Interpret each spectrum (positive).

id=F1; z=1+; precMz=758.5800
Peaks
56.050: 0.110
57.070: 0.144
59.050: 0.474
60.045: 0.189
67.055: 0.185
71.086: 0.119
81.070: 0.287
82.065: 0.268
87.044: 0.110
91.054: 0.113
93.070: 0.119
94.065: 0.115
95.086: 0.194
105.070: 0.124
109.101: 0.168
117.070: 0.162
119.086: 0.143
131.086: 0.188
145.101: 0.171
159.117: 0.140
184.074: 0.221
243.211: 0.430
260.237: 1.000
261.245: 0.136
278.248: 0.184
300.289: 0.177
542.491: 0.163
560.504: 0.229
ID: Small ions: 159.117 C12H15+, 145.101 C11H13+, 131.086 C10H11+, 119.086 C9H11+, 117.070 C9H9+, 109.101 C8H13+, 105.070 C8H9+, 95.086 C7H11+, 94.065 C6H8N+, 93.070 C7H9+, 91.054 C7H7+, 87.044 C4H7O2+, 82.065 C5H8N+, 81.070 C6H9+, 71.086 C5H11+, 67.055 C5H7+, 60.045 C2H6NO+, 59.050 C3H7O+, 57.070 C4H9+, 56.050 C3H6N+. Formula candidates: C42H80NO10+ (score 0.27, explains 100%). Observed at 5.6 min.

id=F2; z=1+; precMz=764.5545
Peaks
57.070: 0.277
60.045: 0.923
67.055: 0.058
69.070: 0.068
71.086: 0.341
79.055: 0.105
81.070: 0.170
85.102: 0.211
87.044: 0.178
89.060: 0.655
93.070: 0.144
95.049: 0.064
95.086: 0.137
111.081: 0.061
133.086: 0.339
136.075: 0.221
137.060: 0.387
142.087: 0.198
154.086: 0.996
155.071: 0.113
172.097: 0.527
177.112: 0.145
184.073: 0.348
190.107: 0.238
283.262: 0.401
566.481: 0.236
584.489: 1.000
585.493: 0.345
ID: Losses from the precursor: C6H12O6 to 584.489. Small ions: 95.086 C7H11+, 93.070 C7H9+, 89.060 C4H9O2+, 87.044 C4H7O2+, 85.102 C6H13+, 81.070 C6H9+, 79.055 C6H7+, 71.086 C5H11+, 69.070 C5H9+, 67.055 C5H7+, 60.045 C2H6NO+, 57.070 C4H9+. Often a marker: 89.060 (polyethylene glycol unit); isomers are possible. Observed at 5.6 min.

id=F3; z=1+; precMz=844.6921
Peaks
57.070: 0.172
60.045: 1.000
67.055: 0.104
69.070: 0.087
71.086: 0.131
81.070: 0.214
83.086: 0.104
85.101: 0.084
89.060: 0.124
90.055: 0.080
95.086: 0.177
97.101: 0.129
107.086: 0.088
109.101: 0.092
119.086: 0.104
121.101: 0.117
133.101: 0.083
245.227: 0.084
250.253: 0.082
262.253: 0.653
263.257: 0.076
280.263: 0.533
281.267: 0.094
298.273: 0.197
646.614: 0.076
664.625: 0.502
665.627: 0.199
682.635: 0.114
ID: Tentatively the lipid HexCer 42:1;O4 (C48H93NO10, [M+H]+). (p = 0.62). Observed at 5.6 min.
Fragment ions: m/z 57.070 C4H9+; m/z 60.045 C2H6NO+; m/z 67.055 C5H7+; m/z 69.070 C5H9+; m/z 71.086 C5H11+; m/z 81.070 C6H9+; m/z 83.086 C6H11+; m/z 85.101 C6H13+; m/z 90.055 C3H8NO2+; m/z 95.086 C7H11+; m/z 97.101 C7H13+; m/z 107.086 C8H11+; m/z 109.101 C8H13+; m/z 119.086 C9H11+; m/z 121.101 C9H13+; m/z 133.101 C10H13+; m/z 245.227 C18H29+; m/z 250.253 C17H32N+; m/z 262.253 C18H32N+; m/z 280.263 C18H34NO+; m/z 298.273 C18H36NO2+; m/z 646.614 C42H80NO3+; m/z 664.625 C42H82NO4+; m/z 682.635 C42H84NO5+

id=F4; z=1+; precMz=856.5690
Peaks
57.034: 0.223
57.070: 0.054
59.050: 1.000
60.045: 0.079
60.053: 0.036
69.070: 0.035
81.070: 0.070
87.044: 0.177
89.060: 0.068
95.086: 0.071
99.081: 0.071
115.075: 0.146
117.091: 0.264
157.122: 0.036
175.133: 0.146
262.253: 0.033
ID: Small ions: 95.086 C7H11+, 89.060 C4H9O2+, 87.044 C4H7O2+, 81.070 C6H9+, 60.045 C2H6NO+, 59.050 C3H7O+, 57.070 C4H9+, 57.034 C3H5O+. Observed at 5.7 min.

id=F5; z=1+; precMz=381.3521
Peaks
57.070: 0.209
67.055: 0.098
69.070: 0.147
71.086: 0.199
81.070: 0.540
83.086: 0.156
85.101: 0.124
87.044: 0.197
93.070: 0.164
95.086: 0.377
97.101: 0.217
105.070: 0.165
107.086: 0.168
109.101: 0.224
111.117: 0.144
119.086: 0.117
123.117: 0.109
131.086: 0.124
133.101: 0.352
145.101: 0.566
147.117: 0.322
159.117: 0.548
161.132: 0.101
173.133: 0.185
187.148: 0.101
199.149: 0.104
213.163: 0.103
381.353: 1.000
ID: Ion C28H45+, likely [M+H-2H2O]+ of C28H48O2; structure open. (p = 0.83). Observed at 5.7 min.
Chance of each structure for C28H48O2 [M+H-2H2O]+: 10% CC(C)C(C)CCC(C)C1CCC2C3C(O)C=C4CC(O)CCC4(C)C3CCC12C; 90% none of these
Fragment ions: m/z 57.070 C4H9+; m/z 67.055 C5H7+; m/z 69.070 C5H9+; m/z 71.086 C5H11+; m/z 81.070 C6H9+; m/z 83.086 C6H11+; m/z 85.101 C6H13+; m/z 93.070 C7H9+; m/z 95.086 C7H11+; m/z 97.101 C7H13+; m/z 105.070 C8H9+; m/z 107.086 C8H11+; m/z 109.101 C8H13+; m/z 111.117 C8H15+; m/z 119.086 C9H11+; m/z 123.117 C9H15+; m/z 131.086 C10H11+; m/z 133.101 C10H13+; m/z 145.101 C11H13+; m/z 147.117 C11H15+; m/z 159.117 C12H15+; m/z 161.132 C12H17+; m/z 173.133 C13H17+; m/z 187.148 C14H19+; m/z 199.149 C15H19+; m/z 213.163 C16H21+; m/z 381.353 C28H45+ precursor

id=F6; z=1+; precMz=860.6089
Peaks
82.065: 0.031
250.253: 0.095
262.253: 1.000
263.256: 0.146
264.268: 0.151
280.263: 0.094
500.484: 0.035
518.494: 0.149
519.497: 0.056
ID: Tentatively the lipid Hex2Cer 34:2;O2 (C46H85NO13, [M+H]+). (p = 0.76). Observed at 5.7 min.
Fragment ions: m/z 250.253 C17H32N+; m/z 262.253 C18H32N+; m/z 264.268 C18H34N+; m/z 280.263 C18H34NO+; m/z 518.494 C34H64NO2+

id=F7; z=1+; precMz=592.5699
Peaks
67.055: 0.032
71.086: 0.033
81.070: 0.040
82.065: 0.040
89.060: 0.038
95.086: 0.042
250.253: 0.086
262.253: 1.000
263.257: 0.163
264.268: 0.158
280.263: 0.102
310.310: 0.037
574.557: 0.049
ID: Tentatively the lipid Cer 38:2;O2 (C38H73NO3, [M+H]+). (p = 0.65). Observed at 5.7 min.
Fragment ions: m/z 82.065 C5H8N+; m/z 95.086 C7H11+; m/z 250.253 C17H32N+; m/z 262.253 C18H32N+; m/z 264.268 C18H34N+; m/z 280.263 C18H34NO+; m/z 574.557 C38H72NO2+

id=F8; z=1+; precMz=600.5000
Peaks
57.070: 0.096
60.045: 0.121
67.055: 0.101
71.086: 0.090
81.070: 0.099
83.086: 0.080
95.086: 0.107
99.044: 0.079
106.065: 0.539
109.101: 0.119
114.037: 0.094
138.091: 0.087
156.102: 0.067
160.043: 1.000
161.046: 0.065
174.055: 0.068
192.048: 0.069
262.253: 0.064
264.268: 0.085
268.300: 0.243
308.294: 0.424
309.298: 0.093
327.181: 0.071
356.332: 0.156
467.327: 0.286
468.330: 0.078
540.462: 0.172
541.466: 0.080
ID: Small ions: 156.102 C8H14NO2+, 109.101 C8H13+, 106.065 C7H8N+, 95.086 C7H11+, 83.086 C6H11+, 81.070 C6H9+, 71.086 C5H11+, 67.055 C5H7+, 60.045 C2H6NO+, 57.070 C4H9+. Observed at 5.7 min.

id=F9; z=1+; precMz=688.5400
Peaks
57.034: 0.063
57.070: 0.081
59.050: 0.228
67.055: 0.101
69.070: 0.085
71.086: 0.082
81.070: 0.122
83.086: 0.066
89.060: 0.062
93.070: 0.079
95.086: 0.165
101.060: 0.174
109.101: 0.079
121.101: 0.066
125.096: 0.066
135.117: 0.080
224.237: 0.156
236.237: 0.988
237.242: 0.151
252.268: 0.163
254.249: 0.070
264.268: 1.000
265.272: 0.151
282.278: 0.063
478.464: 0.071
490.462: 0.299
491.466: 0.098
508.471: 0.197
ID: Likely the lipid HexCer 32:1;O3 (C38H73NO9, [M+H]+). (p = 0.73). Observed at 5.7 min.
Fragment ions: m/z 57.034 C3H5O+; m/z 57.070 C4H9+; m/z 59.050 C3H7O+; m/z 67.055 C5H7+; m/z 69.070 C5H9+; m/z 71.086 C5H11+; m/z 81.070 C6H9+; m/z 83.086 C6H11+; m/z 93.070 C7H9+; m/z 95.086 C7H11+; m/z 101.060 C5H9O2+; m/z 109.101 C8H13+; m/z 121.101 C9H13+; m/z 125.096 C8H13O+; m/z 135.117 C10H15+; m/z 224.237 C15H30N+; m/z 236.237 C16H30N+; m/z 252.268 C17H34N+; m/z 254.249 C16H32NO+; m/z 264.268 C18H34N+; m/z 282.278 C18H36NO+; m/z 478.464 C31H60NO2+; m/z 490.462 C32H60NO2+; m/z 508.471 C32H62NO3+

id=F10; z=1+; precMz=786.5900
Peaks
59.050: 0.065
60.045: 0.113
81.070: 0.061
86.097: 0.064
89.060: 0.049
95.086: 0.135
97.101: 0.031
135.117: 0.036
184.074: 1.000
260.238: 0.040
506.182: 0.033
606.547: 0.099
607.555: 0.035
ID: Small ions: 95.086 C7H11+, 86.097 C5H12N+, 81.070 C6H9+, 60.045 C2H6NO+, 59.050 C3H7O+. Observed at 5.8 min.

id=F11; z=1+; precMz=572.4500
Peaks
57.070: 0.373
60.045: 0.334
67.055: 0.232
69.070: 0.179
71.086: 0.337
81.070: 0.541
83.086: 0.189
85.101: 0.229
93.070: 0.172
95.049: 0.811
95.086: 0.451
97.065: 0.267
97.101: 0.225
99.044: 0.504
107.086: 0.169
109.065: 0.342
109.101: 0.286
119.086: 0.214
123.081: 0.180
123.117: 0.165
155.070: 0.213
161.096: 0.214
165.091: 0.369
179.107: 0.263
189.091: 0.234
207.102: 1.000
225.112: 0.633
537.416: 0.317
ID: Best ion formula, uncertain: C32H62NO7+. (p = 0.78). Observed at 5.8 min.
Fragment ions: m/z 57.070 C4H9+; m/z 67.055 C5H7+; m/z 69.070 C5H9+; m/z 71.086 C5H11+; m/z 81.070 C6H9+; m/z 83.086 C6H11+; m/z 85.101 C6H13+; m/z 93.070 C7H9+; m/z 95.049 C6H7O+; m/z 95.086 C7H11+; m/z 97.065 C6H9O+; m/z 97.101 C7H13+; m/z 99.044 C5H7O2+; m/z 107.086 C8H11+; m/z 109.065 C7H9O+; m/z 109.101 C8H13+; m/z 119.086 C9H11+; m/z 123.081 C8H11O+; m/z 123.117 C9H15+; m/z 155.070 C8H11O3+; m/z 161.096 C11H13O+; m/z 165.091 C10H13O2+; m/z 179.107 C11H15O2+; m/z 189.091 C12H13O2+; m/z 207.102 C12H15O3+; m/z 225.112 C12H17O4+; m/z 537.416 C32H57O6+

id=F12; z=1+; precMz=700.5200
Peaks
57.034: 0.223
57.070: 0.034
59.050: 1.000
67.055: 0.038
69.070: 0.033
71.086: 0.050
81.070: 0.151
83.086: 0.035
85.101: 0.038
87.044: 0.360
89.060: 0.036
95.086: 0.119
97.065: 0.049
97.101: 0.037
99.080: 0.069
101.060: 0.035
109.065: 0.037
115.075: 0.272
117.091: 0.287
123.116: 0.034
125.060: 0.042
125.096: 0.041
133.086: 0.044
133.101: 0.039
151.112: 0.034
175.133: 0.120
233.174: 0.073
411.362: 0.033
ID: Small ions: 95.086 C7H11+, 87.044 C4H7O2+, 81.070 C6H9+, 59.050 C3H7O+, 57.034 C3H5O+. Observed at 5.8 min.

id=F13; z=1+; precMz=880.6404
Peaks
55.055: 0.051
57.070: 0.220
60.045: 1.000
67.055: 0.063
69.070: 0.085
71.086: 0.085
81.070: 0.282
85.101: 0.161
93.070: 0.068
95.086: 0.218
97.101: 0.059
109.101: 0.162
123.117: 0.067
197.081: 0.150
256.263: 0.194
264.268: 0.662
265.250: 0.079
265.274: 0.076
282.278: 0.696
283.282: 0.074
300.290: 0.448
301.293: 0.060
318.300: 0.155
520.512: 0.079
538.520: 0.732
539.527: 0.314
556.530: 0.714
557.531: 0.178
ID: Small ions: 123.117 C9H15+, 109.101 C8H13+, 97.101 C7H13+, 95.086 C7H11+, 93.070 C7H9+, 85.101 C6H13+, 81.070 C6H9+, 71.086 C5H11+, 69.070 C5H9+, 67.055 C5H7+, 60.045 C2H6NO+, 57.070 C4H9+, 55.055 C4H7+. Observed at 5.8 min.

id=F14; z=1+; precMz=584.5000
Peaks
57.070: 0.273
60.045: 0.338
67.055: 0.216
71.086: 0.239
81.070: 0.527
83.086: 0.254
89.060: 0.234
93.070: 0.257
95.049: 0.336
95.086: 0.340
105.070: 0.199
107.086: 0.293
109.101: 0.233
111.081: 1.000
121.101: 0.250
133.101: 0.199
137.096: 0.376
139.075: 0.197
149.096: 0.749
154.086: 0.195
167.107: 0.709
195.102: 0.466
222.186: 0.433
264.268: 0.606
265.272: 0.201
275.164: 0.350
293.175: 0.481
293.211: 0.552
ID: Best ion formula, uncertain: C36H67NNaO3+. Another ion of the same compound would help confirm this. (p = 0.54). Observed at 5.8 min.
Fragment ions: m/z 57.070 C4H9+; m/z 60.045 C2H6NO+; m/z 67.055 C5H7+; m/z 71.086 C5H11+; m/z 81.070 C6H9+; m/z 83.086 C6H11+; m/z 93.070 C7H9+; m/z 95.049 C6H7O+; m/z 95.086 C7H11+; m/z 105.070 C8H9+; m/z 107.086 C8H11+; m/z 109.101 C8H13+; m/z 111.081 C7H11O+; m/z 121.101 C9H13+; m/z 133.101 C10H13+; m/z 137.096 C9H13O+; m/z 139.075 C8H11O2+; m/z 149.096 C10H13O+; m/z 154.086 C8H12NO2+; m/z 167.107 C10H15O2+; m/z 195.102 C11H15O3+; m/z 222.186 C14H24NO+; m/z 264.268 C18H34N+; m/z 293.211 C18H29O3+

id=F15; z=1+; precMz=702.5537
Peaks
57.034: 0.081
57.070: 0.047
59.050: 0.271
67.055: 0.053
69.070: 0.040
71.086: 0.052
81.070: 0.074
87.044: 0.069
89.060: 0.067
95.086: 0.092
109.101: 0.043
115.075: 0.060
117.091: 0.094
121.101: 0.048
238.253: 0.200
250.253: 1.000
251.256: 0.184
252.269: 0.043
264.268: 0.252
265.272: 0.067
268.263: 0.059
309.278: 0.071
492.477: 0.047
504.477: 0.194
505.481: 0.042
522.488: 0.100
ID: Ion C39H76NO9+, likely [M+H]+ of C39H75NO9; structure open. (p = 0.99). Observed at 5.9 min.
Fragment ions: m/z 57.034 C3H5O+; m/z 57.070 C4H9+; m/z 59.050 C3H7O+; m/z 67.055 C5H7+; m/z 71.086 C5H11+; m/z 81.070 C6H9+; m/z 87.044 C4H7O2+; m/z 95.086 C7H11+; m/z 109.101 C8H13+; m/z 115.075 C6H11O2+; m/z 117.091 C6H13O2+; m/z 121.101 C9H13+; m/z 238.253 C16H32N+; m/z 250.253 C17H32N+; m/z 252.269 C17H34N+; m/z 264.268 C18H34N+; m/z 268.263 C17H34NO+; m/z 309.278 C20H37O2+; m/z 492.477 C32H62NO2+; m/z 504.477 C33H62NO2+; m/z 522.488 C33H64NO3+

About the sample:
Source: Homo sapiens
MS platform: Q Exactive
Method: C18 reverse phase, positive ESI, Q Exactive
Material: feces
Extract: ethanol-water (9:1)
Time: day 3
